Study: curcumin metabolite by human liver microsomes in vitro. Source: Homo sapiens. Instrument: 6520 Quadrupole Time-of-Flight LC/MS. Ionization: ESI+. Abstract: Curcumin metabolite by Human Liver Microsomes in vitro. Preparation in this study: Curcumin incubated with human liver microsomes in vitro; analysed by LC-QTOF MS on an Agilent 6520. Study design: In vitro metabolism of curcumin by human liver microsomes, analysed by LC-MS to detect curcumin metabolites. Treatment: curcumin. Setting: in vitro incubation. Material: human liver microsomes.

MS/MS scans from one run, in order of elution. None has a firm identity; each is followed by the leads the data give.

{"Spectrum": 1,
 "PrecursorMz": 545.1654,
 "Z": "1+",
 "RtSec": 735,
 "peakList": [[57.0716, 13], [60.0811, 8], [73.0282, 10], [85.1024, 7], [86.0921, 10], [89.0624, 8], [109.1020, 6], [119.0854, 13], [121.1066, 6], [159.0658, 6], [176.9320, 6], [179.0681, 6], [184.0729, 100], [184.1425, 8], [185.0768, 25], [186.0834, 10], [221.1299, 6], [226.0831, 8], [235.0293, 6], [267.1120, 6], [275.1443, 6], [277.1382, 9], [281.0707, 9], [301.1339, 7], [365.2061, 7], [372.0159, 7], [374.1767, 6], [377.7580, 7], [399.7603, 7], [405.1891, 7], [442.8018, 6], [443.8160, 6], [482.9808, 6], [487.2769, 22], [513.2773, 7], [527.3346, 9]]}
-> Small ions: 119.0854 C9H11+, 73.0282 C3H5O2+, 60.0811 C3H10N+. No confident formula. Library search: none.

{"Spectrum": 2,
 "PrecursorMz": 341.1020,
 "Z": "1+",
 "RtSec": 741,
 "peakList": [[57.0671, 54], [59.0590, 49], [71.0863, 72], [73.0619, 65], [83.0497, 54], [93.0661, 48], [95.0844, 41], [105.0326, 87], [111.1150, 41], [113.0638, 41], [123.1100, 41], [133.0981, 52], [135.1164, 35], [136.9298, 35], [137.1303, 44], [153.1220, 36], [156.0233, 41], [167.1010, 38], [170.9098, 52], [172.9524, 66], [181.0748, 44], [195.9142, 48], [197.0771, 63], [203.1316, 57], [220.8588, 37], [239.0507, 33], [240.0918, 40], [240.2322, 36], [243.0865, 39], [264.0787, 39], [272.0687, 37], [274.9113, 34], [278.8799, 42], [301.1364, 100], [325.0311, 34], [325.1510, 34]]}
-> Tentative composition C19H17O6+. Much of the strong signal is not assigned to this ion.

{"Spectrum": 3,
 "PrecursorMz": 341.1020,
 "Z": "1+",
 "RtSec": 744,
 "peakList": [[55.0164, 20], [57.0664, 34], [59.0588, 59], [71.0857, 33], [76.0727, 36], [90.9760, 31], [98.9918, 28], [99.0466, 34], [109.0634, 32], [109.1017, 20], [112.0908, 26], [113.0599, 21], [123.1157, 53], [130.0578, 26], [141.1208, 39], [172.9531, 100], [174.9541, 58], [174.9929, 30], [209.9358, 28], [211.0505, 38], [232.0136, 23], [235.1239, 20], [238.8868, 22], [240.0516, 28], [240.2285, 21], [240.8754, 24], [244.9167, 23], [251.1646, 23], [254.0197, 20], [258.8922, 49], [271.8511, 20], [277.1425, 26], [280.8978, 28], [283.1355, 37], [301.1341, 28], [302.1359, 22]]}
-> Small ions: 123.1157 C9H15+, 113.0599 C6H9O2+, 109.1017 C8H13+, 71.0857 C5H11+. No confident formula. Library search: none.

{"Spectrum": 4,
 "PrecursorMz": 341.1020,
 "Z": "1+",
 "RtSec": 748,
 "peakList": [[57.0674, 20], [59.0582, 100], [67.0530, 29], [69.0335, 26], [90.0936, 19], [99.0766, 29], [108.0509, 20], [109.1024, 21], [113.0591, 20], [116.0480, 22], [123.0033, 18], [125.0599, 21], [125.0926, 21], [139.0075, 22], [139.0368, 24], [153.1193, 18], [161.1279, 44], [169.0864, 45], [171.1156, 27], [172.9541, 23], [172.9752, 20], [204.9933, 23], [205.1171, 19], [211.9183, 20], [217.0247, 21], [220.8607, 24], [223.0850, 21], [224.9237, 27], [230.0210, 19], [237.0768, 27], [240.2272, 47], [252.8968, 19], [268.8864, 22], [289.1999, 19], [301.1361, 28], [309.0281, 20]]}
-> Small ions: 169.0864 C9H13O3+, 125.0599 C7H9O2+, 69.0335 C4H5O+. No confident formula. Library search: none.

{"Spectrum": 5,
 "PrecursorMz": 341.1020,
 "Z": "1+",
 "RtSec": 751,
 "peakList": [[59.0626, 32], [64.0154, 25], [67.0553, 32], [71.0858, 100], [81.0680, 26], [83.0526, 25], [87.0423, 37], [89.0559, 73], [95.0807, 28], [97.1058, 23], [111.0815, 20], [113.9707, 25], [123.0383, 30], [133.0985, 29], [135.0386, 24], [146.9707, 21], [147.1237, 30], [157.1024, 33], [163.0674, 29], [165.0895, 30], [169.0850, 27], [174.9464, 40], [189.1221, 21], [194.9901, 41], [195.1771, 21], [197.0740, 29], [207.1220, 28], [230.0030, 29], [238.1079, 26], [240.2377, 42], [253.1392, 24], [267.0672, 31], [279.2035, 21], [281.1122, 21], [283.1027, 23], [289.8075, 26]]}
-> Small ions: 71.0858 C5H11+. No confident formula. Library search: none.

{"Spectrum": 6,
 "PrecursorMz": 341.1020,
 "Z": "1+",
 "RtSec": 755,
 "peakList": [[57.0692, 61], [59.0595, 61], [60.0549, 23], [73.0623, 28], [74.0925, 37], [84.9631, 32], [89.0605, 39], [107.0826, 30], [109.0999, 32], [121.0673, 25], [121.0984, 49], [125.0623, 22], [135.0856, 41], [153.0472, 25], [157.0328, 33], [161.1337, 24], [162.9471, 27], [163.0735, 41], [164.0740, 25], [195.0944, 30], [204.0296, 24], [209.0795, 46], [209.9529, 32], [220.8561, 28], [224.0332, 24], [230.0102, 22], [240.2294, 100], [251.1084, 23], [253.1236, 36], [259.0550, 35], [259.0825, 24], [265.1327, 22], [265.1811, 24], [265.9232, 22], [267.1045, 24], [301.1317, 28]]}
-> Small ions: 59.0595 C2H7N2+, 57.0692 C4H9+. No confident formula. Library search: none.

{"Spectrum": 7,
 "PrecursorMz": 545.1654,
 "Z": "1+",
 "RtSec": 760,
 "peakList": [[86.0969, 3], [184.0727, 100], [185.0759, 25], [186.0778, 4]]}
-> Ranked ion formulas (unconfirmed): C19H33N2O14S+ (score 0.09, explains 94%). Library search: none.

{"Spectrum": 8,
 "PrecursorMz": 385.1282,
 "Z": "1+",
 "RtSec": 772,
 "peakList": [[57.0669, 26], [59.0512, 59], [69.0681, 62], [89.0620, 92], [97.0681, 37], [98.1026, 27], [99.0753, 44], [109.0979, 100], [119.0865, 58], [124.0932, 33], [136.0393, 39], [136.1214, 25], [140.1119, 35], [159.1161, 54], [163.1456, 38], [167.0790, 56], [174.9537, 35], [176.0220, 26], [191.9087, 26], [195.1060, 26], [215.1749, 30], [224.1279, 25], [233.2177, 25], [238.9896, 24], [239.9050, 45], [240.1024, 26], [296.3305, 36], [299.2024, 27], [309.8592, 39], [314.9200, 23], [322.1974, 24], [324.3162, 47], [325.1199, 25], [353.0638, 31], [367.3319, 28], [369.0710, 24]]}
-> Small ions: 159.1161 C12H15+. No confident formula. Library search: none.

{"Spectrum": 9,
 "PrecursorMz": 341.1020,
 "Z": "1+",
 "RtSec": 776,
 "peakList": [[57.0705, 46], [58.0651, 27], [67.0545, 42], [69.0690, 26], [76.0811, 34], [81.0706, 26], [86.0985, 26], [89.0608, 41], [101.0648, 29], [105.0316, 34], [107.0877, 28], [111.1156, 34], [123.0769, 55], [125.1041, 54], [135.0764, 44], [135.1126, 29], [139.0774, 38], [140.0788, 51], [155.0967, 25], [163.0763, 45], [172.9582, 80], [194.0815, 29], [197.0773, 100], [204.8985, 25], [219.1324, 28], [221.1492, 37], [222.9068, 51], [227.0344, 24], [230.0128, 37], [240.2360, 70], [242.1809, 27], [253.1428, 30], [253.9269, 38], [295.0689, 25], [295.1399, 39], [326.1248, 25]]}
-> Small ions: 111.1156 C8H15+, 81.0706 C6H9+, 69.0690 C5H9+, 67.0545 C5H7+, 58.0651 C3H8N+, 57.0705 C4H9+. No confident formula. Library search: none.

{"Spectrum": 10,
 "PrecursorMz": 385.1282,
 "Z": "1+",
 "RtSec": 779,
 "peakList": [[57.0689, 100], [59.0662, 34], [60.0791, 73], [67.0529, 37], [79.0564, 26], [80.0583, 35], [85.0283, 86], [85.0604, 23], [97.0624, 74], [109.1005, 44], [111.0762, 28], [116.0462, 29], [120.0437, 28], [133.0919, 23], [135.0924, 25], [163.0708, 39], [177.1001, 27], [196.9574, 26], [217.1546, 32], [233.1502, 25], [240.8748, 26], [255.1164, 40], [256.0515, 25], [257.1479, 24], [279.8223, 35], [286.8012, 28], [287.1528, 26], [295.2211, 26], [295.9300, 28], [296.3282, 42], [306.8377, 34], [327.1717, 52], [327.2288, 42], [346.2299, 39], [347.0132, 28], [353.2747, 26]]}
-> Tentative composition C21H21O7+. Much of the strong signal is not assigned to this ion.

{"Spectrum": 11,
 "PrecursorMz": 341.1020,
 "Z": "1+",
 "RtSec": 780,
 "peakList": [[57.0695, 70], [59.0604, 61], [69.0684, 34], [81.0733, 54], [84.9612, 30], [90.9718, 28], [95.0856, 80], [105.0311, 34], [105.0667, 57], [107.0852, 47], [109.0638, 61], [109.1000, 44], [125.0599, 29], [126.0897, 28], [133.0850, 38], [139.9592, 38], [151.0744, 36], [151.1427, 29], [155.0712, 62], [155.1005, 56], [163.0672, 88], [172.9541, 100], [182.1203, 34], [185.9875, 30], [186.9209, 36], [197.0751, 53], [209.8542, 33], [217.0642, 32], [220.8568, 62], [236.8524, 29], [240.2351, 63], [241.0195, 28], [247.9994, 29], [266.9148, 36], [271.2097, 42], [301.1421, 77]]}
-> Small ions: 125.0599 C7H9O2+, 107.0852 C8H11+, 95.0856 C7H11+, 59.0604 C2H7N2+, 57.0695 C4H9+. No confident formula. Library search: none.

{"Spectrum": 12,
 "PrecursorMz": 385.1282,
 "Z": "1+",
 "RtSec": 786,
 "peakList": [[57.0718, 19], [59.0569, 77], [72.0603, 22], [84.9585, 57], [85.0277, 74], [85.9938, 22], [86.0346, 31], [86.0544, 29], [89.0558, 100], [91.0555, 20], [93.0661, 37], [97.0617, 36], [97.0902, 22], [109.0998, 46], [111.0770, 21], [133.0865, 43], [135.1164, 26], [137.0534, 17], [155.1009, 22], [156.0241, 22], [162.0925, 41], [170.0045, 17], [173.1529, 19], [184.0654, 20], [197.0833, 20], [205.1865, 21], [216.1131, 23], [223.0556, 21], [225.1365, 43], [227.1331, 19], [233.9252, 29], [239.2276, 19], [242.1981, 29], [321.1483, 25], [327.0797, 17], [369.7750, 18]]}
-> Small ions: 135.1164 C10H15+, 133.0865 C6H13O3+, 85.0277 C4H5O2+. Commonly read as 133.0865 (polyethylene glycol unit), though other structures fit. No confident formula. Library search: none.

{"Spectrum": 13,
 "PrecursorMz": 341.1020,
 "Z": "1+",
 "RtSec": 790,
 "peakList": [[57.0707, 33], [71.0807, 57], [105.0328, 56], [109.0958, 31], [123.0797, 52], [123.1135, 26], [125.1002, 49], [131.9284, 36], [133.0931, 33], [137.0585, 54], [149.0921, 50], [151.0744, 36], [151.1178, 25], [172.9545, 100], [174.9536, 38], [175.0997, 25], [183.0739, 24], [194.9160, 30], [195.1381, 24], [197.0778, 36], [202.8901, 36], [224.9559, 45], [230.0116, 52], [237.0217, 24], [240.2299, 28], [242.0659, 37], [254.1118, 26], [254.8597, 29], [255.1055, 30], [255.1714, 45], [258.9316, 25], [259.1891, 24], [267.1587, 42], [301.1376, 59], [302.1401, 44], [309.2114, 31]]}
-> Tentative composition C19H17O6+. Much of the strong signal is not assigned to this ion.

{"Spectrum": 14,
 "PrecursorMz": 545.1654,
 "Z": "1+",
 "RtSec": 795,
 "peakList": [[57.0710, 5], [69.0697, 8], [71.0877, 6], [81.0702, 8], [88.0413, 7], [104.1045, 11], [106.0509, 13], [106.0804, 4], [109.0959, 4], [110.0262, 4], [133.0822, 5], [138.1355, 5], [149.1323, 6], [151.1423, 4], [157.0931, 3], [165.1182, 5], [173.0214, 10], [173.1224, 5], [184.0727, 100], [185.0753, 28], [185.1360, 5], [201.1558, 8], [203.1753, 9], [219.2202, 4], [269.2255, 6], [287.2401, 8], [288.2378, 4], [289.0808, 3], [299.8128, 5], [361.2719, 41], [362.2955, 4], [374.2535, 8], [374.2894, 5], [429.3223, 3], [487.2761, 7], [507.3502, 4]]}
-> Small ions: 149.1323 C11H17+, 81.0702 C6H9+, 69.0697 C5H9+. No confident formula. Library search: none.

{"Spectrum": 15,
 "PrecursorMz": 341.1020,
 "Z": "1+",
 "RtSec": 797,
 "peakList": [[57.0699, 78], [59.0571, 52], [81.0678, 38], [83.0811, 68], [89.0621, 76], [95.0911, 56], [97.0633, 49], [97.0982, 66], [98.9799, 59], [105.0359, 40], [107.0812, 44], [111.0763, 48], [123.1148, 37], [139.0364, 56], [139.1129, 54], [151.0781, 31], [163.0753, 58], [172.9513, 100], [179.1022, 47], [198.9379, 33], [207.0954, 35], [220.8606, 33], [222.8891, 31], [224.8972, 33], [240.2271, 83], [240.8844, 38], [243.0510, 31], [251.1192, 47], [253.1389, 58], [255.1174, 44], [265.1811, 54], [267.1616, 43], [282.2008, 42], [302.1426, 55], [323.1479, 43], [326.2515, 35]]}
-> Tentative composition C19H17O6+. A better scan would help confirm this. Much of the strong signal is not assigned to this ion.

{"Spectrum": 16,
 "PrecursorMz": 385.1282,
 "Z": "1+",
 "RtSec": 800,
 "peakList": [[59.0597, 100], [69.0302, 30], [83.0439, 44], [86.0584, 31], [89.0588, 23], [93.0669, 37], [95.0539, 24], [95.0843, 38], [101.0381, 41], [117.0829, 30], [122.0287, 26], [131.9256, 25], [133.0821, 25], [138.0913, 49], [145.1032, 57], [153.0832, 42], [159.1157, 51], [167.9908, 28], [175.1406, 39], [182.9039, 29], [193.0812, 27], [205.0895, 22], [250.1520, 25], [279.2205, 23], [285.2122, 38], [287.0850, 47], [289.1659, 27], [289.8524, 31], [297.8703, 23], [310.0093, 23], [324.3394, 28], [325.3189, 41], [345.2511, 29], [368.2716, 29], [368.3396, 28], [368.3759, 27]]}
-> Small ions: 159.1157 C12H15+, 138.0913 C8H12NO+, 101.0381 C8H5+, 89.0588 C4H9O2+, 59.0597 C2H7N2+. Commonly read as 89.0588 (polyethylene glycol unit), though other structures fit. No confident formula. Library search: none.
